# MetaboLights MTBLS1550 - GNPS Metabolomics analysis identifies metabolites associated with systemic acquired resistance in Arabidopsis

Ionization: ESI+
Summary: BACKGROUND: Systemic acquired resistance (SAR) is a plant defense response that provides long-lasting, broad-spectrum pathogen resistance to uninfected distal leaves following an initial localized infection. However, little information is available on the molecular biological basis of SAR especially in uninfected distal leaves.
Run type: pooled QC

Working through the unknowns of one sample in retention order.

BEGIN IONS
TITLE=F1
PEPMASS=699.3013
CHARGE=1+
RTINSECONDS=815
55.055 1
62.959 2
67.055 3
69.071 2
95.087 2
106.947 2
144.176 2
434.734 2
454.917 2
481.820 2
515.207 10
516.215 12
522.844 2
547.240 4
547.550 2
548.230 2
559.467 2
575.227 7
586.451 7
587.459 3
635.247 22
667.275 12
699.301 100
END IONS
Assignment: Best ion formula, uncertain: C38H43N4O9+.

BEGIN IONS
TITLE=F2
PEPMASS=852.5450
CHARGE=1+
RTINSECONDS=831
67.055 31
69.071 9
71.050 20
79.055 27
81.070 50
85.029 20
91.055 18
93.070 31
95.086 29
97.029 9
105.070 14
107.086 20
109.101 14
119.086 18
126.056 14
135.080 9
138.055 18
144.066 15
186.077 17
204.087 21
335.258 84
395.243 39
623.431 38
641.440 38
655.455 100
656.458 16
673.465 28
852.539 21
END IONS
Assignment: Small ions: 144.066 C6H10NO3+, 138.055 C7H8NO2+, 135.080 C9H11O+, 126.056 C6H8NO2+, 119.086 C9H11+, 109.101 C8H13+, 107.086 C8H11+, 105.070 C8H9+, 97.029 C5H5O2+, 95.086 C7H11+, 93.070 C7H9+, 91.055 C7H7+, 85.029 C4H5O2+, 81.070 C6H9+, 79.055 C6H7+, 71.050 C4H7O+, 69.071 C5H9+. No formula scored well. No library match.

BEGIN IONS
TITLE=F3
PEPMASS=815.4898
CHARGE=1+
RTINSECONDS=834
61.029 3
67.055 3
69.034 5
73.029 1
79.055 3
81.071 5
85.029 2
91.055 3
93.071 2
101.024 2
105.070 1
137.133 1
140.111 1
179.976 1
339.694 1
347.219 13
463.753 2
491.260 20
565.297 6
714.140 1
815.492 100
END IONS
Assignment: Small ions: 105.070 C8H9+, 101.024 C4H5O3+, 91.055 C7H7+, 85.029 C4H5O2+, 81.071 C6H9+, 73.029 C3H5O2+. No formula scored well. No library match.

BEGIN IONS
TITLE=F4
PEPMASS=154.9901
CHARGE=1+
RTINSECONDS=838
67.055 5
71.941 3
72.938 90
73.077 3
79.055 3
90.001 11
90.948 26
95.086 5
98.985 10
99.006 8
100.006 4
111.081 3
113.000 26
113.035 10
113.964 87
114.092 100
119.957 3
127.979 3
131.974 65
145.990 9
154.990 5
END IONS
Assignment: Reads as iron adduct ion (FeC4H7N2O+).

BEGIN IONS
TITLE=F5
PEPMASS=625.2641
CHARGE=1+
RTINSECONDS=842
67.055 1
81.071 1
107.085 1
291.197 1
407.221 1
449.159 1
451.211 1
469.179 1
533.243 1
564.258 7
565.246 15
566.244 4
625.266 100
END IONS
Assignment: Precursor loses C2H4O2 to 565.246. Small ions: 107.085 C8H11+, 81.071 C6H9+, 67.055 C5H7+. No formula scored well. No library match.

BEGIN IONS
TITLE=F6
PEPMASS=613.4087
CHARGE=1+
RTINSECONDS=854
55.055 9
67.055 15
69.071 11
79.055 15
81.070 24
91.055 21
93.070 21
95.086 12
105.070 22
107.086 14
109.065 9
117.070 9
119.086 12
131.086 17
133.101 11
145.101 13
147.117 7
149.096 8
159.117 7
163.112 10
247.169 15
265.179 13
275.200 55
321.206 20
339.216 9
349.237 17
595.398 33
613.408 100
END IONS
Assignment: Small ions: 163.112 C11H15O+, 159.117 C12H15+, 147.117 C11H15+, 145.101 C11H13+, 133.101 C10H13+, 131.086 C10H11+, 119.086 C9H11+, 117.070 C9H9+, 109.065 C7H9O+, 107.086 C8H11+, 105.070 C8H9+, 95.086 C7H11+, 93.070 C7H9+, 91.055 C7H7+, 81.070 C6H9+, 79.055 C6H7+, 69.071 C5H9+. Formula candidates: C35H58NaO7+ 0.10. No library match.

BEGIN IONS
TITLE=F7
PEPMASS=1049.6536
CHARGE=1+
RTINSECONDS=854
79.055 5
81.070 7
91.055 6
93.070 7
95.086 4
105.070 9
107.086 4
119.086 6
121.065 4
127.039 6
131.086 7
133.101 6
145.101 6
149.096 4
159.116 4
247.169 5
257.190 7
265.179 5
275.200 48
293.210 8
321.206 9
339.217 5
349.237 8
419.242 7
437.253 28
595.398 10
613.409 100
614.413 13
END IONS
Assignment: Small ions: 145.101 C11H13+, 133.101 C10H13+, 131.086 C10H11+, 127.039 C6H7O3+, 119.086 C9H11+, 105.070 C8H9+, 93.070 C7H9+, 91.055 C7H7+, 81.070 C6H9+, 79.055 C6H7+. No formula scored well. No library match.

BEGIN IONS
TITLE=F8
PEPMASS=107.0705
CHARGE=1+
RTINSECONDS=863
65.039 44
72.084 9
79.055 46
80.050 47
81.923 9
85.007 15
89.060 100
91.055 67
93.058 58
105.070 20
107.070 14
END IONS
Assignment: Likely Diethylene glycol, OCCOCCO (C4H10O3, [M+H]+).

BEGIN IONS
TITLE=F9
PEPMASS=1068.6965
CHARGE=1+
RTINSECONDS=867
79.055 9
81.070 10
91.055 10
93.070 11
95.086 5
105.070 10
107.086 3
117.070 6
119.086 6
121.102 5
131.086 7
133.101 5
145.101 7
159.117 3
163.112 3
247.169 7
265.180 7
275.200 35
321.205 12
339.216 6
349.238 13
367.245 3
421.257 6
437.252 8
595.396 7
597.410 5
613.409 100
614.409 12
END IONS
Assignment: Small ions: 145.101 C11H13+, 133.101 C10H13+, 131.086 C10H11+, 119.086 C9H11+, 117.070 C9H9+, 105.070 C8H9+, 95.086 C7H11+, 93.070 C7H9+, 91.055 C7H7+, 81.070 C6H9+, 79.055 C6H7+. No formula scored well. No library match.

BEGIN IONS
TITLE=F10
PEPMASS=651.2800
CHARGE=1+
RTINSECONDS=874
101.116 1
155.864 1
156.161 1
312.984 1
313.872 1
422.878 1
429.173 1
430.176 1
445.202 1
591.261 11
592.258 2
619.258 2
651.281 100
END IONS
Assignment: Precursor loses CH4O to 619.258, C2H4O2 to 591.261. No formula scored well. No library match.

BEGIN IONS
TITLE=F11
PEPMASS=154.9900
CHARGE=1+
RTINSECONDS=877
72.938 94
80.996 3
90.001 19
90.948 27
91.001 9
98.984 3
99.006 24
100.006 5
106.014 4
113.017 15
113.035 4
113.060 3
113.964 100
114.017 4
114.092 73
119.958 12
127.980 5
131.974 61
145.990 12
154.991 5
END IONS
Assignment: Reads as iron adduct ion (FeC4H7N2O+).

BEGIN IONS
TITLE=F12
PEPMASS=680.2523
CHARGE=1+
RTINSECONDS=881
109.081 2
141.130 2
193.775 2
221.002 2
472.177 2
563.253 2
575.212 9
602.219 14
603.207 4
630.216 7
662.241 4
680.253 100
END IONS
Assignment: Formula candidates: C33H40F2NO12+ 0.61; C30H43NNaO15+ 0.39. The first would be C33H39F2NO12 as [M+H]+. If C33H40F2NO12+: fragments: 662.241 C33H38F2NO11+, 630.216 C32H34F2NO10+, 603.207 C31H33F2O10+, 472.177 C25H27FNO7+. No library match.

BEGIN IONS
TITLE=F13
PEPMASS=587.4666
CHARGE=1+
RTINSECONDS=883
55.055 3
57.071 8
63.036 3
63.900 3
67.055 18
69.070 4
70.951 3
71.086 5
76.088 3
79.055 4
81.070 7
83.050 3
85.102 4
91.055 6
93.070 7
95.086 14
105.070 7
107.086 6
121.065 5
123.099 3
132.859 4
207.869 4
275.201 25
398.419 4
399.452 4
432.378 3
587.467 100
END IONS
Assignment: Best ion formula, uncertain: C37H63O5+.
Fragment ions: 55.055 = C4H7+; 57.071 = C4H9+; 67.055 = C5H7+; 69.070 = C5H9+; 71.086 = C5H11+; 79.055 = C6H7+; 81.070 = C6H9+; 83.050 = C5H7O+; 85.102 = C6H13+; 91.055 = C7H7+; 93.070 = C7H9+; 95.086 = C7H11+; 105.070 = C8H9+; 107.086 = C8H11+; 121.065 = C8H9O+; 275.201 = C18H27O2+; 587.467 = C37H63O5+ (precursor)

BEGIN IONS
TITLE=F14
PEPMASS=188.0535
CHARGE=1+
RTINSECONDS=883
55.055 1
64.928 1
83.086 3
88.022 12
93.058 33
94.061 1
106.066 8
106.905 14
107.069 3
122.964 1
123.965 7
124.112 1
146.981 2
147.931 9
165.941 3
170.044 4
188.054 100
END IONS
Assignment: Precursor loses H2O to 170.044. No formula scored well. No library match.

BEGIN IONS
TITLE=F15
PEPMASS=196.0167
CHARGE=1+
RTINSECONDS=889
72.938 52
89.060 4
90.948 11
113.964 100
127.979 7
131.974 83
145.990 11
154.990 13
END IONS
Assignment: Reads as inorganic or metal-containing ion.

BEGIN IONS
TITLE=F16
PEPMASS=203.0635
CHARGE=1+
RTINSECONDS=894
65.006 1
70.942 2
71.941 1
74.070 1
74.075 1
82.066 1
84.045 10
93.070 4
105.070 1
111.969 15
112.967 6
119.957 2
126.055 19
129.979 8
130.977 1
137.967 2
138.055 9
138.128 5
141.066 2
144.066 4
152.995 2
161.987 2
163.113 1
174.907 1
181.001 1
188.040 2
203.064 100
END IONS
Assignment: No formula scored well. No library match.

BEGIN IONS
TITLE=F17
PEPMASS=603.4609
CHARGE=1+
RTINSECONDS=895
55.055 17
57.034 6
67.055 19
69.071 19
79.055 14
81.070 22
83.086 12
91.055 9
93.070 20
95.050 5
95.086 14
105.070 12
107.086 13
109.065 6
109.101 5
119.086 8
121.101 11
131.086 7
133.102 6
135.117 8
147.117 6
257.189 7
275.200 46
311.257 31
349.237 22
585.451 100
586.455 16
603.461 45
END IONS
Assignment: Best ion formula, uncertain: C37H63O6+.
Fragment ions: 55.055 = C4H7+; 57.034 = C3H5O+; 67.055 = C5H7+; 69.071 = C5H9+; 79.055 = C6H7+; 81.070 = C6H9+; 83.086 = C6H11+; 91.055 = C7H7+; 93.070 = C7H9+; 95.050 = C6H7O+; 95.086 = C7H11+; 105.070 = C8H9+; 107.086 = C8H11+; 109.065 = C7H9O+; 109.101 = C8H13+; 119.086 = C9H11+; 121.101 = C9H13+; 131.086 = C10H11+; 133.102 = C10H13+; 135.117 = C10H15+; 147.117 = C11H15+; 275.200 = C18H27O2+; 349.237 = C21H33O4+; 585.451 = C37H61O5+ (loss of H2O); 603.461 = C37H63O6+ (precursor)

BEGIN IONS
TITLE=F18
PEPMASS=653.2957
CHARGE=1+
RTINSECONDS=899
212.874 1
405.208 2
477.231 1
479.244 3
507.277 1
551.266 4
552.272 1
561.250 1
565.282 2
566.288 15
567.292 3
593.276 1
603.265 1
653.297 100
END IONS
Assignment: Formula candidates: C31H50NaO11S+ 0.48. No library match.

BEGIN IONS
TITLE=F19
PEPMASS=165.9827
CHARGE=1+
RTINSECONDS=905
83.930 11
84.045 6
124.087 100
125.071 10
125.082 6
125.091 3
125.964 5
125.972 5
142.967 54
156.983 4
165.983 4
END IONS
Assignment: No formula scored well. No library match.
